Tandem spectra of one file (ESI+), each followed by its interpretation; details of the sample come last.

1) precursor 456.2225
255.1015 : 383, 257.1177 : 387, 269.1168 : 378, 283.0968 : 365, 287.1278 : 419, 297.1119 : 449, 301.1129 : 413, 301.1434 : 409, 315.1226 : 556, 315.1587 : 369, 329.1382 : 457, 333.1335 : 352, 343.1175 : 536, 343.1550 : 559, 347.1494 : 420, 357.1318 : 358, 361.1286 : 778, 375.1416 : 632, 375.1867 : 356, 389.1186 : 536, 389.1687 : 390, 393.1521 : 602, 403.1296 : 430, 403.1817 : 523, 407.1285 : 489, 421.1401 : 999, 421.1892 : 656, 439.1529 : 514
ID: Composition C22H34NO9+; not identified further. Elutes at 5.8 min.

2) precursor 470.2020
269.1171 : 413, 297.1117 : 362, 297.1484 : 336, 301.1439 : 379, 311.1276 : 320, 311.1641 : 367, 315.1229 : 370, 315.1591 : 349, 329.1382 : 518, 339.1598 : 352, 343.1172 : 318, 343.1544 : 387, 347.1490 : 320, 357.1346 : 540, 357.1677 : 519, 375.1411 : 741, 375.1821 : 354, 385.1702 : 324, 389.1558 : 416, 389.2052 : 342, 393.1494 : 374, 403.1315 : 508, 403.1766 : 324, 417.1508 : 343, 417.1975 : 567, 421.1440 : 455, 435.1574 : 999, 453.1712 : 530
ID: Composition C22H32NO10+; not identified further. Elutes at 6.5 min.

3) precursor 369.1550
157.1014 : 421 <C12H13+>, 161.0964 : 462 <C11H13O+>, 177.0913 : 426 <C11H13O2+>, 189.0907 : 544 <C12H13O2+>, 199.1120 : 418 <C14H15O+>, 203.1069 : 700 <C13H15O2+>, 213.0920 : 478, 217.0869 : 551 <C13H13O3+>, 217.1226 : 549 <C14H17O2+>, 227.1077 : 451 <C15H15O2+>, 231.1019 : 687 <C14H15O3+>, 245.1173 : 805 <C15H17O3+>, 259.0958 : 456 <C15H15O4+>, 259.1336 : 485 <C16H19O3+>, 263.1279 : 422 <C15H19O4+>, 273.1122 : 999 <C16H17O4+>, 276.9974 : 557, 277.1072 : 564 <C15H17O5+>, 287.1278 : 518 <C17H19O4+>, 291.1227 : 826 <C16H19O5+>, 305.1384 : 883 <C17H21O5+>, 319.1174 : 683 <C17H19O6+>, 333.1331 : 467 <C18H21O6+>, 334.1361 : 425, 337.0190 : 443, 351.0339 : 603, 351.1426 : 850 <C18H23O7+>, 352.1450 : 541
ID: C18H25O8+; most likely C18H24O8 as [M+H]+. No structure assigned. (p = 0.88). Elutes at 5.7 min.

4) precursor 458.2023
215.1072 : 275 <C14H15O2+>, 239.1093 : 261, 257.1175 : 345, 271.0963 : 260, 271.1299 : 303, 275.1274 : 261 <C16H19O4+>, 285.1120 : 493, 289.1071 : 369, 299.1270 : 328 <C18H19O4+>, 303.1226 : 538, 313.1066 : 380 <C18H17O5+>, 317.1390 : 369 <C18H21O5+>, 327.1219 : 279 <C19H19O5+>, 331.1175 : 422 <C18H19O6+>, 345.1336 : 658 <C19H21O6+>, 349.1283 : 340 <C18H21O7+>, 363.1440 : 878 <C19H23O7+>, 373.1255 : 379, 373.1689 : 259, 377.1600 : 432 <C20H25O7+>, 381.1537 : 374 <C19H25O8+>, 391.1371 : 723 <C20H23O8+>, 395.1714 : 272 <C20H27O8+>, 405.1487 : 473, 405.1930 : 276, 409.1486 : 623 <C20H25O9+>, 423.1619 : 999, 441.1778 : 381 <C21H29O10+>
ID: C21H32NO10+; most likely C21H28O10 as [M+NH4]+. No structure assigned. (p = 0.96). Elutes at 6.3 min.

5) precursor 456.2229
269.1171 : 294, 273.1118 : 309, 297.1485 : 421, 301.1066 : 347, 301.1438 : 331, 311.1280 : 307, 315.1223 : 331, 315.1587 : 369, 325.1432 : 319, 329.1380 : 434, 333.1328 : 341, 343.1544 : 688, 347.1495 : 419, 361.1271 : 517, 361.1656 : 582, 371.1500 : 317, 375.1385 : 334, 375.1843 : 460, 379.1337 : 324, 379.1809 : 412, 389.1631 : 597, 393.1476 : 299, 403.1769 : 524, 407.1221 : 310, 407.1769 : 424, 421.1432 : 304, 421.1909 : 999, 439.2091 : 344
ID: Composition C22H34NO9+; not identified further. Elutes at 6.7 min.

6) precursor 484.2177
157.1012 : 294 <C12H13+>, 173.0957 : 286 <C12H13O+>, 257.1176 : 290 <C16H17O3+>, 283.1322 : 591, 297.1487 : 444, 311.1271 : 443, 325.1438 : 442 <C20H21O4+>, 329.1381 : 418, 339.1228 : 314 <C20H19O5+>, 343.1173 : 339, 343.1543 : 521 <C20H23O5+>, 353.1399 : 429 <C21H21O5+>, 357.1330 : 346 <C20H21O6+>, 357.1707 : 464 <C21H25O5+>, 371.1487 : 817 <C21H23O6+>, 385.1640 : 480 <C22H25O6+>, 389.1148 : 355, 389.1626 : 556, 399.1417 : 450, 403.1765 : 537 <C22H27O7+>, 413.1592 : 285 <C23H25O7+>, 417.1536 : 824 <C22H25O8+>, 421.1913 : 370, 431.1696 : 733 <C23H27O8+>, 435.1711 : 557, 447.3476 : 318, 449.1862 : 999, 467.1951 : 461
ID: C23H34NO10+; most likely C23H30O10 as [M+NH4]+. No structure assigned. (p = 0.93). Elutes at 6.1 min.

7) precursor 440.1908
239.1068 : 299 <C16H15O2+>, 243.1010 : 286 <C15H15O3+>, 257.1170 : 331 <C16H17O3+>, 281.1541 : 288 <C19H21O2+>, 285.1124 : 373, 285.1439 : 379, 299.1277 : 456 <C18H19O4+>, 299.1638 : 294 <C19H23O3+>, 303.1223 : 379 <C17H19O5+>, 313.1424 : 304 <C19H21O4+>, 317.1380 : 506 <C18H21O5+>, 327.1225 : 361 <C19H19O5+>, 327.1599 : 338 <C20H23O4+>, 331.1542 : 377 <C19H23O5+>, 345.1329 : 634 <C19H21O6+>, 345.1710 : 427 <C20H25O5+>, 359.1485 : 542 <C20H23O6+>, 359.1863 : 372, 363.1440 : 483 <C19H23O7+>, 373.1266 : 596 <C20H21O7+>, 377.1595 : 567 <C20H25O7+>, 387.1351 : 301, 387.1838 : 572, 391.1347 : 464, 405.1466 : 999, 405.1927 : 665, 423.1579 : 616, 423.2055 : 318
ID: C21H30NO9+; most likely C21H26O9 as [M+NH4]+. No structure assigned. (p = 0.97). Elutes at 6.4 min.

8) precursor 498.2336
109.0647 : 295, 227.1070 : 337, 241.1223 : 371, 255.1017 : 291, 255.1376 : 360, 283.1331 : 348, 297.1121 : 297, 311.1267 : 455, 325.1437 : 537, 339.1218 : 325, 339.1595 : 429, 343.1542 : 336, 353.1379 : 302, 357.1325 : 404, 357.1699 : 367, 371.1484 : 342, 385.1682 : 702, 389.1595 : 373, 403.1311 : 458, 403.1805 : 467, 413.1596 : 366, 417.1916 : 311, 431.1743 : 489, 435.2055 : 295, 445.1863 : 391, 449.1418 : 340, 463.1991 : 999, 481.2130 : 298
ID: Composition C24H36NO10+; not identified further. A better scan would help confirm this. Elutes at 6.7 min.

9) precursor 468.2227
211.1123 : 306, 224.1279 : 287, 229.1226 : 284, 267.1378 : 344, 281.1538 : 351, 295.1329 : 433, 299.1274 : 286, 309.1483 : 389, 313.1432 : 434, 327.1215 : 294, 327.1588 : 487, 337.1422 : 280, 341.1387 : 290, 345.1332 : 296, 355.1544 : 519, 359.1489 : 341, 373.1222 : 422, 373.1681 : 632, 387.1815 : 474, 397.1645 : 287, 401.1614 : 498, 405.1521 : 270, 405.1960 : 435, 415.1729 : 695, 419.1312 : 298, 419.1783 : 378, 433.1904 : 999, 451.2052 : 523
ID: Composition C23H34NO9+; not identified further. Elutes at 6.6 min.

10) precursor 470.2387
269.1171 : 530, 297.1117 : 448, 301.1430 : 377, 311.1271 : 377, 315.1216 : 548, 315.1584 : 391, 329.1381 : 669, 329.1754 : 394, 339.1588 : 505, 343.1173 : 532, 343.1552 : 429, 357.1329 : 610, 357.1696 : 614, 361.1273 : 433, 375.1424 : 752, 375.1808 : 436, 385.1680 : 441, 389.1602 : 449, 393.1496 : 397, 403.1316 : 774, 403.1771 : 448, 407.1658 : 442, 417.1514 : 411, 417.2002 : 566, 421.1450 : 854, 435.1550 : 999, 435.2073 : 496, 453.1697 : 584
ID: Composition C23H36NO9+; not identified further. Some main peaks are unassigned, so the spectrum may be mixed. Elutes at 6.8 min.

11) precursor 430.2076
229.1221 : 383 <C15H17O2+>, 257.1175 : 505, 261.1123 : 397, 271.1312 : 422, 285.1120 : 388 <C17H17O4+>, 289.1066 : 525, 299.1271 : 469 <C18H19O4+>, 303.1224 : 602 <C17H19O5+>, 307.1172 : 429, 317.1018 : 598 <C17H17O6+>, 317.1382 : 824 <C18H21O5+>, 321.1331 : 452 <C17H21O6+>, 331.1539 : 440 <C19H23O5+>, 335.1123 : 898 <C17H19O7+>, 335.1492 : 580 <C18H23O6+>, 345.1336 : 533 <C19H21O6+>, 349.1279 : 638 <C18H21O7+>, 349.1651 : 530 <C19H25O6+>, 363.1067 : 565, 363.1444 : 617 <C19H23O7+>, 367.1383 : 496 <C18H23O8+>, 367.1768 : 435 <C19H27O7+>, 377.1212 : 420, 377.1604 : 865 <C20H25O7+>, 381.1131 : 479, 395.1329 : 999, 395.1713 : 859 <C20H27O8+>, 413.1346 : 390
ID: C20H32NO9+; most likely C20H28O9 as [M+NH4]+. No structure assigned. (p = 0.97). Elutes at 5.7 min.

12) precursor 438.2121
241.1218 : 204 <C16H17O2+>, 253.1213 : 202, 255.1374 : 251 <C17H19O2+>, 279.1367 : 198 <C19H19O2+>, 283.1326 : 247, 297.1117 : 200, 297.1483 : 252 <C19H21O3+>, 311.1639 : 221 <C20H23O3+>, 315.1590 : 204 <C19H23O4+>, 325.1435 : 370 <C20H21O4+>, 329.1376 : 297 <C19H21O5+>, 329.1752 : 222 <C20H25O4+>, 339.1588 : 249 <C21H23O4+>, 343.1172 : 198 <C19H19O6+>, 343.1544 : 426 <C20H23O5+>, 357.1324 : 250 <C20H21O6+>, 357.1704 : 609 <C21H25O5+>, 361.1646 : 218 <C20H25O6+>, 371.1497 : 304 <C21H23O6+>, 375.1390 : 322, 375.1841 : 400, 385.1667 : 508 <C22H25O6+>, 389.1620 : 257, 403.1371 : 347, 403.1788 : 999, 406.1488 : 257, 421.1460 : 427, 421.1951 : 699
ID: C22H32NO8+; most likely C22H28O8 as [M+NH4]+. No structure assigned. (p = 0.93). Elutes at 6.2 min.

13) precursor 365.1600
157.1011 : 327 <C12H13+>, 171.1172 : 286 <C13H15+>, 185.0964 : 356 <C13H13O+>, 199.1123 : 371 <C14H15O+>, 213.0914 : 300 <C14H13O2+>, 213.1266 : 288 <C15H17O+>, 217.1223 : 296 <C14H17O2+>, 227.1071 : 447 <C15H15O2+>, 231.1385 : 296 <C15H19O2+>, 241.1228 : 485 <C16H17O2+>, 245.1172 : 421 <C15H17O3+>, 255.1380 : 278 <C17H19O2+>, 259.1327 : 480 <C16H19O3+>, 269.1180 : 390 <C17H17O3+>, 273.1124 : 331 <C16H17O4+>, 273.1485 : 359 <C17H21O3+>, 287.1277 : 702 <C17H19O4+>, 301.1434 : 498 <C18H21O4+>, 301.1799 : 269, 305.1385 : 501 <C17H21O5+>, 315.1219 : 379 <C18H19O5+>, 319.1535 : 426 <C18H23O5+>, 329.1436 : 340, 329.1691 : 337, 333.1345 : 289 <C18H21O6+>, 347.1489 : 514 <C19H23O6+>, 347.1862 : 325, 365.1598 : 999 <C19H25O7+ (precursor)>
ID: C19H25O7+; most likely C19H24O7 as [M+H]+. No structure assigned. (p = 0.89). Elutes at 6.4 min.

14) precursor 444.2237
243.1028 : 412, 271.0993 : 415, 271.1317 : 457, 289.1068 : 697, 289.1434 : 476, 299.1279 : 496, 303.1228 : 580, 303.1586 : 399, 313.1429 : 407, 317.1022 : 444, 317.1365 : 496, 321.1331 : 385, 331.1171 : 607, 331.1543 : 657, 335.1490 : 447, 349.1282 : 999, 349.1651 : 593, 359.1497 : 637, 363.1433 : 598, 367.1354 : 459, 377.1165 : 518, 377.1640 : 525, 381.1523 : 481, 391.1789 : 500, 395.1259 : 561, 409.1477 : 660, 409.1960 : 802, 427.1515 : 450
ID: C21H34NO9+; most likely C21H30O9 as [M+NH4]+. No structure assigned. Elutes at 6.5 min.

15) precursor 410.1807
243.1379 : 171 <C16H19O2+>, 255.1381 : 187 <C17H19O2+>, 269.1175 : 391 <C17H17O3+>, 273.1138 : 194 <C19H15NO+•>, 283.1331 : 220 <C18H19O3+>, 285.1487 : 182 <C18H21O3+>, 287.1273 : 315 <C17H19O4+>, 297.1122 : 286 <C18H17O4+>, 301.1439 : 286 <C18H21O4+>, 311.1278 : 183 <C19H19O4+>, 311.1643 : 224, 315.1225 : 437 <C18H19O5+>, 315.1593 : 200 <C19H23O4+>, 329.1384 : 560 <C19H21O5+>, 329.1754 : 295, 333.1337 : 253 <C18H21O6+>, 343.1182 : 243 <C19H19O6+>, 347.1496 : 592 <C19H23O6+>, 357.1329 : 364 <C20H21O6+>, 357.1707 : 370, 361.1285 : 233 <C19H21O7+>, 375.1437 : 971 <C20H23O7+>, 375.1819 : 543, 378.1561 : 171 <C19H24NO7+>, 392.1767 : 207, 393.1518 : 999, 393.1938 : 280, 410.1825 : 395 <C20H28NO8+ (precursor)>
ID: C20H28NO8+; most likely C20H24O8 as [M+NH4]+. No structure assigned. (p = 0.96). Elutes at 5.9 min.

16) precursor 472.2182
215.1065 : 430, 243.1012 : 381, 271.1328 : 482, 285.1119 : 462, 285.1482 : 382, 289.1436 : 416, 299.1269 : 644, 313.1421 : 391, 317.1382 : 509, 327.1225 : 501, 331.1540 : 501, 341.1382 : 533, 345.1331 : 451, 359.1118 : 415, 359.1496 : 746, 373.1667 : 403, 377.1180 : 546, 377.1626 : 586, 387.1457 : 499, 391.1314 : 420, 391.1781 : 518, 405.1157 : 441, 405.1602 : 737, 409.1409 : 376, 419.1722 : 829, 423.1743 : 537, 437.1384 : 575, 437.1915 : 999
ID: C22H34NO10+; most likely C22H30O10 as [M+NH4]+. No structure assigned. Elutes at 6.0 min.

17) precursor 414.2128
227.1071 : 268 <C15H15O2+>, 231.1020 : 340, 245.1176 : 254, 259.0959 : 274, 259.1330 : 282, 273.1118 : 412, 287.1274 : 287 <C17H19O4+>, 291.1224 : 350, 301.1066 : 340 <C17H17O5+>, 301.1432 : 325 <C18H21O4+>, 305.1379 : 299 <C17H21O5+>, 315.1219 : 272 <C18H19O5+>, 315.1589 : 249 <C19H23O4+>, 319.1173 : 553 <C17H19O6+>, 319.1537 : 309 <C18H23O5+>, 333.1327 : 452 <C18H21O6+>, 333.1699 : 361 <C19H25O5+>, 337.1280 : 340 <C17H21O7+>, 343.1543 : 242 <C20H23O5+>, 347.1122 : 434, 347.1499 : 279 <C19H23O6+>, 351.1437 : 555 <C18H23O7+>, 361.1273 : 447, 361.1656 : 539 <C20H25O6+>, 365.1227 : 381, 379.1381 : 999, 379.1764 : 593 <C20H27O7+>, 397.1455 : 589
ID: C20H32NO8+; most likely C20H28O8 as [M+NH4]+. No structure assigned. (p = 0.95). Elutes at 5.7 min.

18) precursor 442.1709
241.1223 : 355 <C16H17O2+>, 269.1170 : 390 <C17H17O3+>, 283.1327 : 371 <C18H19O3+>, 287.1277 : 475 <C17H19O4+>, 301.1069 : 426 <C17H17O5+>, 301.1435 : 520 <C18H21O4+>, 311.1272 : 390 <C19H19O4+>, 315.1222 : 437 <C18H19O5+>, 315.1589 : 364 <C19H23O4+>, 329.1015 : 371 <C18H17O6+>, 329.1386 : 711 <C19H21O5+>, 333.1332 : 355 <C18H21O6+>, 343.1544 : 452, 347.1119 : 497 <C18H19O7+>, 347.1500 : 560 <C19H23O6+>, 357.1333 : 433, 361.1280 : 450 <C19H21O7+>, 361.1649 : 658, 365.1205 : 328, 375.1020 : 329, 375.1466 : 568, 379.1343 : 484, 379.1820 : 360, 389.1619 : 776, 393.1587 : 409, 407.1314 : 746, 407.1712 : 999, 425.1902 : 490
ID: C20H28NO10+; most likely C20H24O10 as [M+NH4]+. No structure assigned. (p = 0.94). Elutes at 5.7 min.

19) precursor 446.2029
167.0708 : 506 <C9H11O3+>, 217.0872 : 456 <C13H13O3+>, 217.1222 : 438 <C14H17O2+>, 227.1083 : 420, 231.1021 : 559 <C14H15O3+>, 245.1181 : 551 <C15H17O3+>, 255.1033 : 420, 259.0966 : 476, 273.1122 : 688, 277.1069 : 426, 287.1280 : 656 <C17H19O4+>, 291.1223 : 482, 301.1068 : 588 <C17H17O5+>, 305.1383 : 646 <C17H21O5+>, 315.1223 : 576 <C18H19O5+>, 319.1179 : 688 <C17H19O6+>, 333.1332 : 999 <C18H21O6+>, 337.1287 : 695 <C17H21O7+>, 351.1075 : 478 <C17H19O8+>, 351.1445 : 889 <C18H23O7+>, 361.1281 : 819 <C19H21O7+>, 365.1176 : 468, 365.1636 : 770, 369.1557 : 414 <C18H25O8+>, 379.1393 : 955 <C19H23O8+>, 393.1547 : 897 <C20H25O8+>, 397.1526 : 894, 411.1687 : 961
ID: C20H32NO10+; most likely C20H28O10 as [M+NH4]+. No structure assigned. (p = 0.90). Elutes at 5.9 min.

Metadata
Source given for the study: environmental samples
Acquired on: Q Exactive
Preparation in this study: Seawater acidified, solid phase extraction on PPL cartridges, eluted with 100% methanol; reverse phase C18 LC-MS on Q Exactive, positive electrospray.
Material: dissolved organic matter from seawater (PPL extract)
Extract: solid phase extraction (PPL), methanol
Method: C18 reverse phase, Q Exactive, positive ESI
Dataset: Lab ETNP 2017 and 2018
